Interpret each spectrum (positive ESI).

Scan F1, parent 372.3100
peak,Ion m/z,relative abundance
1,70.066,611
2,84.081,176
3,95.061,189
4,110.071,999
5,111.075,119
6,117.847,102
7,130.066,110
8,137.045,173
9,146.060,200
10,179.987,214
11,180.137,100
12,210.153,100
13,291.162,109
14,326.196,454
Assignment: The ion is C21H42NO4+. This scan alone may not settle the call. RT 2.7 min.

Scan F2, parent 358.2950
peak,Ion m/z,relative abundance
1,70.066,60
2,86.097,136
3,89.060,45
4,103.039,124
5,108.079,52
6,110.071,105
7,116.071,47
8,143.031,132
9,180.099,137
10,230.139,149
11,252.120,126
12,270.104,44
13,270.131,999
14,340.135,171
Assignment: Best ion formula, uncertain: C20H40NO4+. This scan alone may not settle the call. RT 2.7 min.

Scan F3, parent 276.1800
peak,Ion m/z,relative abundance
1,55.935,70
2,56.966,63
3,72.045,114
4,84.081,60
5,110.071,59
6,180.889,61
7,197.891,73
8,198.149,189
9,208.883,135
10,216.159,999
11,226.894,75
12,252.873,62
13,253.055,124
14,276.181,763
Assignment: Best ion formula, uncertain: C13H26NO5+. RT 2.7 min.
Peak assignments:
  m/z 72.045 C3H6NO+
  m/z 84.081 C5H10N+ loss of C8H16O5
  m/z 198.149 C11H20NO2+ loss of C2H6O3
  m/z 216.159 C11H22NO3+ loss of C2H4O2
  m/z 276.181 C13H26NO5+ precursor

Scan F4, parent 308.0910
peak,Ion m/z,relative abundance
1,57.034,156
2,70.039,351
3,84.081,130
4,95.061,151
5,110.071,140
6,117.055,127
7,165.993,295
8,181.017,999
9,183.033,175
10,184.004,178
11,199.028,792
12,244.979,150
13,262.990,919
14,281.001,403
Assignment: Reads as metal adduct ion. RT 2.7 min.

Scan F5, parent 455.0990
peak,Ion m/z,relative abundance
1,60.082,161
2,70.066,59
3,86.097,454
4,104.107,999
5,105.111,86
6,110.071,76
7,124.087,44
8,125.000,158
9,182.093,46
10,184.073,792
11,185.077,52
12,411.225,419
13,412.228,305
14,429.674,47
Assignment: By mass alone: 104.107 C5H14NO+, 86.097 C5H12N+, 70.066 C4H8N+, 60.082 C3H10N+. Often a marker: 104.107 (choline); isomers are possible. Formula: undetermined. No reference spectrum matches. RT 2.7 min.

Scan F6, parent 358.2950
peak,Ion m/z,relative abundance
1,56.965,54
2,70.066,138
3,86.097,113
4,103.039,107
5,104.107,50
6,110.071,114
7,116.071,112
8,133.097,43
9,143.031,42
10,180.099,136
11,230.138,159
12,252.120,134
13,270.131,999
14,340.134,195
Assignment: Best ion formula, uncertain: C20H40NO4+. This scan alone may not settle the call. RT 2.7 min.

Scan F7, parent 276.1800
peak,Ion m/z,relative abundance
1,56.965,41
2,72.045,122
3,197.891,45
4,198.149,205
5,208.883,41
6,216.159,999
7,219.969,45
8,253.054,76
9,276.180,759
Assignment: Best ion formula, uncertain: C13H26NO5+. RT 2.7 min.
Peak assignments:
  m/z 72.045 C3H6NO+
  m/z 198.149 C11H20NO2+ loss of C2H6O3
  m/z 216.159 C11H22NO3+ loss of C2H4O2
  m/z 276.180 C13H26NO5+ precursor

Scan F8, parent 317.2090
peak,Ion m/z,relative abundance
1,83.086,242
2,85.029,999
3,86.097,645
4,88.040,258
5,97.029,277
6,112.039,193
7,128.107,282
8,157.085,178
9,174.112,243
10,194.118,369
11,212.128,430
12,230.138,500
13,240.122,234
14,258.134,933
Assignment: Likely formula C15H28N2O5 ([M+H]+, ion C15H29N2O5+). This scan alone may not settle the call. RT 2.8 min.
Peak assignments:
  m/z 83.086 C6H11+
  m/z 85.029 C4H5O2+
  m/z 86.097 C5H12N+
  m/z 88.040 C3H6NO2+
  m/z 97.029 C5H5O2+
  m/z 112.039 C5H6NO2+
  m/z 128.107 C7H14NO+ loss of C8H15NO4
  m/z 157.085 C8H13O3+ loss of C7H16N2O2
  m/z 174.112 C8H16NO3+ loss of C7H13NO2
  m/z 212.128 C11H18NO3+ loss of C4H11NO2
  m/z 230.138 C11H20NO4+ loss of C4H9NO
  m/z 240.122 C12H18NO4+ loss of C3H11NO
  m/z 258.134 C12H20NO5+ loss of C3H9N
Candidates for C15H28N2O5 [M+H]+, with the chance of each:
  9-[[(5S)-5-amino-5-carboxypentyl]amino]-9-oxononanoic acid, NC(CCCCNC(=O)CCCCCCCC(=O)O)C(=O)O, p=0.28
  9-[[(1S)-5-amino-1-carboxypentyl]amino]-9-oxononanoic acid, NCCCCC(NC(=O)CCCCCCCC(=O)O)C(=O)O (in silico), p=0.10
  other, p=0.62

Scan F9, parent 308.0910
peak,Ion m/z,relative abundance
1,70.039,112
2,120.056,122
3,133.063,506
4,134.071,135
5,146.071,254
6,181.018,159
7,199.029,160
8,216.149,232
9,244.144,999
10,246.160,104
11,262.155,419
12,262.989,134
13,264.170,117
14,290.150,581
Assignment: Formula: undetermined. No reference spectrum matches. RT 2.7 min.

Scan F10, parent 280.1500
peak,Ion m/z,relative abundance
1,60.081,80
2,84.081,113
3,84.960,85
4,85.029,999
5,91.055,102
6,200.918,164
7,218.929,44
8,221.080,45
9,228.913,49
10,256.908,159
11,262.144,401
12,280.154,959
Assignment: By mass alone: 91.055 C7H7+, 85.029 C4H5O2+, 84.081 C5H10N+, 60.081 C3H10N+. Often a marker: 85.029 (the acylcarnitine marker); isomers are possible. Formula: undetermined. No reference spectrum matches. RT 2.7 min.

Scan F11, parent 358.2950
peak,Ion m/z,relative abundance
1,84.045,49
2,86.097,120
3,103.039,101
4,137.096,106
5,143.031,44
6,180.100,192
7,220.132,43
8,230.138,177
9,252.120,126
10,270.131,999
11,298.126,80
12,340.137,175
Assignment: Best ion formula, uncertain: C20H40NO4+. This scan alone may not settle the call. RT 2.8 min.

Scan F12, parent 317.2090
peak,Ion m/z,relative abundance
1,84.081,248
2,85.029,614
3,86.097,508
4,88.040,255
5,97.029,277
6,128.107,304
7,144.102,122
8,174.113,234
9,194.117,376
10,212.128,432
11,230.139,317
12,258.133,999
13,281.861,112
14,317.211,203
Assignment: Likely formula C15H28N2O5 ([M+H]+, ion C15H29N2O5+). Likely class: Carboxylic acids and derivatives. This scan alone may not settle the call. RT 2.7 min.
Peak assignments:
  m/z 84.081 C5H10N+
  m/z 85.029 C4H5O2+
  m/z 86.097 C5H12N+
  m/z 88.040 C3H6NO2+
  m/z 97.029 C5H5O2+
  m/z 128.107 C7H14NO+ loss of C8H15NO4
  m/z 144.102 C7H14NO2+ loss of C8H15NO3
  m/z 174.113 C8H16NO3+ loss of C7H13NO2
  m/z 212.128 C11H18NO3+ loss of C4H11NO2
  m/z 230.139 C11H20NO4+ loss of C4H9NO
  m/z 258.133 C12H20NO5+ loss of C3H9N
  m/z 317.211 C15H29N2O5+ precursor
Candidates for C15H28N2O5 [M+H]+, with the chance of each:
  9-[[(5S)-5-amino-5-carboxypentyl]amino]-9-oxononanoic acid, NC(CCCCNC(=O)CCCCCCCC(=O)O)C(=O)O, p=0.28
  9-[[(1S)-5-amino-1-carboxypentyl]amino]-9-oxononanoic acid, NCCCCC(NC(=O)CCCCCCCC(=O)O)C(=O)O (in silico), p=0.10
  other, p=0.62

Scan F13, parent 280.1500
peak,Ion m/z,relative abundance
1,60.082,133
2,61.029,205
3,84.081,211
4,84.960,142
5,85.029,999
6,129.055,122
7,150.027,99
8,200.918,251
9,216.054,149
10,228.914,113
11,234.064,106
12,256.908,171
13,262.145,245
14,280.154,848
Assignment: By mass alone: 85.029 C4H5O2+, 84.081 C5H10N+, 61.029 C2H5O2+, 60.082 C3H10N+. Often a marker: 85.029 (the acylcarnitine marker), 84.081 (lysine or pipecolate immonium); isomers are possible. Formula: undetermined. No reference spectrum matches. RT 2.7 min.

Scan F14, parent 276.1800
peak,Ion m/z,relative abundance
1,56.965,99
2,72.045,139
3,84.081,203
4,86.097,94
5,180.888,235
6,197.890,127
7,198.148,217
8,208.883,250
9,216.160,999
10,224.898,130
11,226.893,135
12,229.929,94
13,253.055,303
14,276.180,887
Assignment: Best ion formula, uncertain: C13H26NO5+. RT 2.7 min.
Peak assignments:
  m/z 72.045 C3H6NO+
  m/z 84.081 C5H10N+ loss of C8H16O5
  m/z 86.097 C5H12N+ loss of C8H14O5
  m/z 198.148 C11H20NO2+ loss of C2H6O3
  m/z 216.160 C11H22NO3+ loss of C2H4O2
  m/z 276.180 C13H26NO5+ precursor

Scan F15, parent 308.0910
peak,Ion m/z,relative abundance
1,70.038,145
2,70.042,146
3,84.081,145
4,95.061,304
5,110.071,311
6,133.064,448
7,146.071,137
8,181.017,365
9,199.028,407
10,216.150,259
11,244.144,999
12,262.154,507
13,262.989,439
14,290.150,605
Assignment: By mass alone: 95.061 C5H7N2+, 84.081 C5H10N+. Formula: undetermined. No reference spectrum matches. RT 2.8 min.

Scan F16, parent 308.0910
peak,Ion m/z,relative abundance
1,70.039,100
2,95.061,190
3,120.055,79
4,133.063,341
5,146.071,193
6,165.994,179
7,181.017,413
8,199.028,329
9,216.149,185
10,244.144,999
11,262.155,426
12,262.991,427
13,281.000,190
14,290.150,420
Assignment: By mass alone: 95.061 C5H7N2+. Formula: undetermined. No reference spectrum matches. RT 2.7 min.

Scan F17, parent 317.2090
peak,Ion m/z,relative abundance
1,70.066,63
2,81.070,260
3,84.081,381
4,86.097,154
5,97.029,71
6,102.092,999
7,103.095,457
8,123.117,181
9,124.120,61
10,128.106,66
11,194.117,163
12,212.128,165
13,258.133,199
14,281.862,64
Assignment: By mass alone: 86.097 C5H12N+, 84.081 C5H10N+, 81.070 C6H9+, 70.066 C4H8N+. Often a marker: 84.081 (lysine or pipecolate immonium); isomers are possible. Formula: undetermined. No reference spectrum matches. RT 2.7 min.

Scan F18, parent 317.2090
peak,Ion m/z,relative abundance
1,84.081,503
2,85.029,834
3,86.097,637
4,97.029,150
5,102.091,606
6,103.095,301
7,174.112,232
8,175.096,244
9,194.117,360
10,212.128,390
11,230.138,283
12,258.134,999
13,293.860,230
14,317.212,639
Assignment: By mass alone: 86.097 C5H12N+, 85.029 C4H5O2+, 84.081 C5H10N+. Often a marker: 86.097 (leucine or isoleucine immonium), 84.081 (lysine or pipecolate immonium); isomers are possible. Formula: undetermined. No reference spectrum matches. RT 2.7 min.

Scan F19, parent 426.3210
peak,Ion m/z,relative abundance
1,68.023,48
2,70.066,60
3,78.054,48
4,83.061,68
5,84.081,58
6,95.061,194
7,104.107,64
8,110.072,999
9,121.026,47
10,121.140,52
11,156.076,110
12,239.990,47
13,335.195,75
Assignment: [M+NH4]+ of C24H40O5; best candidate, uncertain: cholic acid, CC(CCC(=O)O)C1CCC2C3C(O)CC4CC(O)CCC4(C)C3CC(O)C12C. This scan alone may not settle the call. RT 2.7 min.
Candidates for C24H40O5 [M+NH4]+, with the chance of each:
  cholic acid, CC(CCC(=O)O)C1CCC2C3C(O)CC4CC(O)CCC4(C)C3CC(O)C12C, p=0.60
  other, p=0.40

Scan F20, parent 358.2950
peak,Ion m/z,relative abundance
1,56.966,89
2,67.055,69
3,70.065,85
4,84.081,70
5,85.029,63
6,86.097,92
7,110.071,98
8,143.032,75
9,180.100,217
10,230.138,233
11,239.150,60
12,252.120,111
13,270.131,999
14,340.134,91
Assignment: Best ion formula, uncertain: C20H40NO4+. This scan alone may not settle the call. RT 2.7 min.

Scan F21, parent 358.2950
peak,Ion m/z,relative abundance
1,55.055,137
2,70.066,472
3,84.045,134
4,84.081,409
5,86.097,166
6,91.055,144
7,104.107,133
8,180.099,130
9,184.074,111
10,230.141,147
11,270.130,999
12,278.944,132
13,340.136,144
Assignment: Best ion formula, uncertain: C20H40NO4+. This scan alone may not settle the call. RT 2.7 min.
Peak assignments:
  m/z 55.055 C4H7+
  m/z 70.066 C4H8N+
  m/z 84.045 C4H6NO+
  m/z 84.081 C5H10N+
  m/z 86.097 C5H12N+
  m/z 91.055 C7H7+
  m/z 104.107 C5H14NO+
  m/z 230.141 C11H20NO4+ loss of C9H20

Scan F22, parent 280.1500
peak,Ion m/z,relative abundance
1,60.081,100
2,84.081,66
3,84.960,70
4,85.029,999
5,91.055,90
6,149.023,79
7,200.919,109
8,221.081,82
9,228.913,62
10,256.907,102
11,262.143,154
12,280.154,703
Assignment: By mass alone: 91.055 C7H7+, 85.029 C4H5O2+, 84.081 C5H10N+, 60.081 C3H10N+. Often a marker: 85.029 (the acylcarnitine marker); isomers are possible. Candidate ion formulas, none certain: C10H22N3O6+ 0.11. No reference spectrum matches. RT 2.7 min.

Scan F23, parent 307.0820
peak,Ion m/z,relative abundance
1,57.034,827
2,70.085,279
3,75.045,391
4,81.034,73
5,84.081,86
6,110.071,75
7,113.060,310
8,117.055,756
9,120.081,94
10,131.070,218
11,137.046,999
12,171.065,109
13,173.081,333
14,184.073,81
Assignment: By mass alone: 117.055 C5H9O3+, 84.081 C5H10N+, 75.045 C3H7O2+, 57.034 C3H5O+. Formula: undetermined. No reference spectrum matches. RT 2.7 min.

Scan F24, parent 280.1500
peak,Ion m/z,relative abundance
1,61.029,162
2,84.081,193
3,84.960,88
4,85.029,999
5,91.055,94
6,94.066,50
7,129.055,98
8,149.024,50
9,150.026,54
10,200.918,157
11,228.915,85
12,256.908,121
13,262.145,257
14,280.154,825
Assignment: By mass alone: 94.066 C6H8N+, 91.055 C7H7+, 85.029 C4H5O2+, 84.081 C5H10N+, 61.029 C2H5O2+. Often a marker: 84.081 (lysine or pipecolate immonium); isomers are possible. Formula: undetermined. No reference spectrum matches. RT 2.7 min.

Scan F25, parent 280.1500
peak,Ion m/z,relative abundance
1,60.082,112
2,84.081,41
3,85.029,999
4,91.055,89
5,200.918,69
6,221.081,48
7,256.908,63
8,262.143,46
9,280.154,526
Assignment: Candidate ion formulas, none certain: C10H22N3O6+ 0.72. The first would be C10H21N3O6 as [M+H]+. Assuming C10H22N3O6+: fragment formulas: 262.143 C10H20N3O5+, 91.055 C7H7+, 85.029 C4H5O2+, 84.081 C5H10N+, 60.082 C3H10N+. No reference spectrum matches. RT 2.8 min.

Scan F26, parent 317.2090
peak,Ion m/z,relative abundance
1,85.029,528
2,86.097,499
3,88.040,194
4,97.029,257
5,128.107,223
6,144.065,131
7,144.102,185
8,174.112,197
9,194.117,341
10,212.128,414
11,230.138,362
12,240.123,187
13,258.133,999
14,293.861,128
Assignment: Likely formula C15H28N2O5 ([M+H]+, ion C15H29N2O5+). Likely class: Carboxylic acids and derivatives. This scan alone may not settle the call. RT 2.7 min.
Peak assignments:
  m/z 85.029 C4H5O2+
  m/z 86.097 C5H12N+
  m/z 88.040 C3H6NO2+
  m/z 97.029 C5H5O2+
  m/z 128.107 C7H14NO+ loss of C8H15NO4
  m/z 144.065 C6H10NO3+ loss of C9H19NO2
  m/z 144.102 C7H14NO2+ loss of C8H15NO3
  m/z 174.112 C8H16NO3+ loss of C7H13NO2
  m/z 212.128 C11H18NO3+ loss of C4H11NO2
  m/z 230.138 C11H20NO4+ loss of C4H9NO
  m/z 240.123 C12H18NO4+ loss of C3H11NO
  m/z 258.133 C12H20NO5+ loss of C3H9N
Candidates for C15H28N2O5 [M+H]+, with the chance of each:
  9-[[(5S)-5-amino-5-carboxypentyl]amino]-9-oxononanoic acid, NC(CCCCNC(=O)CCCCCCCC(=O)O)C(=O)O, p=0.28
  9-[[(1S)-5-amino-1-carboxypentyl]amino]-9-oxononanoic acid, NCCCCC(NC(=O)CCCCCCCC(=O)O)C(=O)O (in silico), p=0.10
  other, p=0.62

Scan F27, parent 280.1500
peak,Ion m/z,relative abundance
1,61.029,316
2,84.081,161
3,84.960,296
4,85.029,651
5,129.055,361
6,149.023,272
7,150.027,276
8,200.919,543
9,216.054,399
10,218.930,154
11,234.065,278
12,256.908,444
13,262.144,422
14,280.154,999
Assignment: By mass alone: 85.029 C4H5O2+, 84.081 C5H10N+, 61.029 C2H5O2+. Often a marker: 84.081 (lysine or pipecolate immonium); isomers are possible. Formula: undetermined. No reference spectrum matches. RT 2.7 min.

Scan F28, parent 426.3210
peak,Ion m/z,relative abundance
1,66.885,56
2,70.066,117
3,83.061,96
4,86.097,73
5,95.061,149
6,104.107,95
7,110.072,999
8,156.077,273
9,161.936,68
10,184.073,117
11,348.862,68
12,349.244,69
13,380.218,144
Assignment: [M+NH4]+ of C24H40O5; best candidate, uncertain: cholic acid, CC(CCC(=O)O)C1CCC2C3C(O)CC4CC(O)CCC4(C)C3CC(O)C12C. This scan alone may not settle the call. RT 2.7 min.
Candidates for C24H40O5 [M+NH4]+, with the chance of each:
  cholic acid, CC(CCC(=O)O)C1CCC2C3C(O)CC4CC(O)CCC4(C)C3CC(O)C12C, p=0.61
  other, p=0.39

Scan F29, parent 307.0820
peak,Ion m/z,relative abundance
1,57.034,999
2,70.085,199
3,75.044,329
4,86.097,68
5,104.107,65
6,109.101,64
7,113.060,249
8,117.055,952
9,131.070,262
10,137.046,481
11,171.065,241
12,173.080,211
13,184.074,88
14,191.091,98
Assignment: By mass alone: 117.055 C5H9O3+, 104.107 C5H14NO+, 86.097 C5H12N+, 75.044 C3H7O2+, 57.034 C3H5O+. Formula: undetermined. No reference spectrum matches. RT 2.7 min.

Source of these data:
Organism or sample type: Papio
Acquired on: Q Exactive
Preparation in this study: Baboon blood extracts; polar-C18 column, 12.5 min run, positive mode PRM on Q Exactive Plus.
Material: blood
Method: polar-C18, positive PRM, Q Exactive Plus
Title: Massive UTEP BB Pos PRM 04192019
Repository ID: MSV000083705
